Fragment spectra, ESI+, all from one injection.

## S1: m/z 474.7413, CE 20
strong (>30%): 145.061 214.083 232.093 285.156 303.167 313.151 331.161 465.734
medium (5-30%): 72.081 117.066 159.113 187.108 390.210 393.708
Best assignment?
Small ions: 159.113 C7H15N2O2+, 145.061 C5H9N2O3+, 117.066 C4H9N2O2+, 72.081 C4H10N+. No formula scored well. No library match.

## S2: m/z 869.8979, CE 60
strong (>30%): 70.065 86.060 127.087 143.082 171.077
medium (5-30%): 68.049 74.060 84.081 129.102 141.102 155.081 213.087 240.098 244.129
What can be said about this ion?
Small ions: 171.077 C7H11N2O3+, 155.081 C7H11N2O2+, 143.082 C6H11N2O2+, 141.102 C7H13N2O+, 129.102 C6H13N2O+, 127.087 C6H11N2O+, 86.060 C4H8NO+, 84.081 C5H10N+, 74.060 C3H8NO+, 70.065 C4H8N+, 68.049 C4H6N+. No formula scored well. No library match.

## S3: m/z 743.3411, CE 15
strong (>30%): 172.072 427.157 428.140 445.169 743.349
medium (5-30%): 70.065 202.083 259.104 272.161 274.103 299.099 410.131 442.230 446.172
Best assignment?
Small ions: 172.072 C6H10N3O3+, 70.065 C4H8N+. No formula scored well. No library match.

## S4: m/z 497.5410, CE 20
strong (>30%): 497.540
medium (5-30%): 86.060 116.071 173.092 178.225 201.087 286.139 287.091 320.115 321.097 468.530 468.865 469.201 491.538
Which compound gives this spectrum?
Small ions: 173.092 C7H13N2O3+, 116.071 C5H10NO2+, 86.060 C4H8NO+. No formula scored well. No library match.

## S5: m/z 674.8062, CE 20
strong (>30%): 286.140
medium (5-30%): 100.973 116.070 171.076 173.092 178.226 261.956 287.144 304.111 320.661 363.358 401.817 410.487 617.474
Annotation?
Small ions: 173.092 C7H13N2O3+, 171.076 C7H11N2O3+, 116.070 C5H10NO2+. No formula scored well. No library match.

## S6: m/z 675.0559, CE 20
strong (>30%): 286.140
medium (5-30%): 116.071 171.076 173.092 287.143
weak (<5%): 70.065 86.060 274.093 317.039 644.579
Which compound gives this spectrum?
Small ions: 173.092 C7H13N2O3+, 116.071 C5H10NO2+. No formula scored well. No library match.

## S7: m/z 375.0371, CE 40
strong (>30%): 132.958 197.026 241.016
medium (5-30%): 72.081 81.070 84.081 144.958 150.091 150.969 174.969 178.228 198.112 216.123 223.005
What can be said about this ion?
Small ions: 84.081 C5H10N+, 81.070 C6H9+, 72.081 C4H10N+. No formula scored well. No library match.

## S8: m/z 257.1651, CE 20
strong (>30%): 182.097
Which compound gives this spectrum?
Ion C16H21N2O+, likely [M+H]+ of C16H20N2O; structure open.
Possible structures for C16H20N2O [M+H]+ (probability): N-methyl-2-(1-phenyl-1-pyridin-2-ylethoxy)ethanamine, CNCCOC(C)(c1ccccc1)c1ccccn1 (0.13) | CNCCOC(C)(c1ccccc1)c1ccncc1 (in silico) (0.04) | not listed (0.83)
Peaks: 182.097 = C13H12N+ (loss of C3H9NO)

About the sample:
Organism listed for the study: Homo sapiens
Title: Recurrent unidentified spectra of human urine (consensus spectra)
